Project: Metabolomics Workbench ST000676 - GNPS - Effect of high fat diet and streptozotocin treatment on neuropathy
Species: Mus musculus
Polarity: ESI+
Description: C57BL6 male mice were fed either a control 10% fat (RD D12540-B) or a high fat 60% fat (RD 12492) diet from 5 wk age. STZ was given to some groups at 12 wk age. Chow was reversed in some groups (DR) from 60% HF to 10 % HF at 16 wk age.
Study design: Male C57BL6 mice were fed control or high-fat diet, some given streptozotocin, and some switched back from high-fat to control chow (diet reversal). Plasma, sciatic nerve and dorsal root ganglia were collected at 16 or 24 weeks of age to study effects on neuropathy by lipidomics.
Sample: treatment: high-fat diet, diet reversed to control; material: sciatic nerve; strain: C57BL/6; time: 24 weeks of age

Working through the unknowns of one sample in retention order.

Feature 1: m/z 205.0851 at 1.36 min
149.022	100	C8H5O3+
121.029	16	C7H5O2+
145.009	7
93.037	4
170.085	4
Which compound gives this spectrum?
[M+H-H2O]+ of C12H14O4, probably Monobutyl phthalate, CCCCOC(=O)c1ccccc1C(=O)O. Likely class: Benzene and substituted derivatives. Estimated probability 0.80.
Ranked candidates for C12H14O4 [M+H-H2O]+: Monobutyl phthalate, CCCCOC(=O)c1ccccc1C(=O)O 80%; other 20%

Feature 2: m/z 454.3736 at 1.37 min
454.373	100	C23H52NO7+ (precursor)
283.175	43	C12H27O7+
437.348	30	C23H49O7+
133.085	8	C6H13O3+
413.268	7
89.061	5
177.112	4	C8H17O4+
239.154	3
199.207	2
436.316	2
104.107	2
195.121	1
243.223	1
287.264	1
Best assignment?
[M+NH4]+ of C23H48O7; a weak lead is CCCCCCCCCCCOCCOCCOCCOCCOCCOCCO or something close to it. Likely class: Organooxygen compounds. Estimated probability 0.50.
Ranked candidates for C23H48O7 [M+NH4]+: CCCCCCCCCCCOCCOCCOCCOCCOCCOCCO 39%; CCCCCCCCCC(C)OCCOCCOCCOCCOCCOCCO (in silico) 3%; other 58%

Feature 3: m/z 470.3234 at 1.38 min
411.248	100	C24H36NaO4+
470.325	76	C27H45NNaO4+ (precursor)
453.353	3
88.112	3
Best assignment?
A weak lead: CAR 20:4, C27H45NO4, [M+Na]+. Estimated probability 0.61.

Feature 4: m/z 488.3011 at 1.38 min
488.301	100	C28H42NO6+ (precursor)
471.269	52
249.111	39	C14H17O4+
415.212	38	C24H31O6+
119.084	27	C9H11+
133.065	20	C9H9O+
135.080	10	C9H11O+
309.166	9
231.102	8	C14H15O3+
391.347	6
281.138	5	C15H21O5+
233.113	4
74.097	3
470.335	3
141.091	2	C8H13O2+
177.132	2
291.155	2
331.146	2
408.375	2
410.226	2
397.189	2
Annotation?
Ion formula probably C28H42NO6+. Estimated probability 0.89.

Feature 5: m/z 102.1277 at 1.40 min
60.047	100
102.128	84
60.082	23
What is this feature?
Ion formula probably C6H16N+.

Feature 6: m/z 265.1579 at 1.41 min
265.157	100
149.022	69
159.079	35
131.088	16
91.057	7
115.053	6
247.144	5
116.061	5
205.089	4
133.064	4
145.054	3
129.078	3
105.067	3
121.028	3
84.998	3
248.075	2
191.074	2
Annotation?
The ion is C19H21O+. This scan alone may not settle the call.

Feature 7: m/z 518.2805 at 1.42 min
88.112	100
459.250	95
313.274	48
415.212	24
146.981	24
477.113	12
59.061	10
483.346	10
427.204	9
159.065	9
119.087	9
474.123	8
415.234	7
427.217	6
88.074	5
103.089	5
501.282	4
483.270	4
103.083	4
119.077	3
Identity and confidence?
By mass alone: 88.112 C5H14N+, 59.061 C2H7N2+.

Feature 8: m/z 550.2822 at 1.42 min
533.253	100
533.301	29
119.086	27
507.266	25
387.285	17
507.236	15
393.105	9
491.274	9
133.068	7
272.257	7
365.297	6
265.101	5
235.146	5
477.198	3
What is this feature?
Formula candidates: C32H41ClN3O3+, score 0.12. Mass differences fit NH3 to 533.253. By mass alone: 119.086 C9H11+.
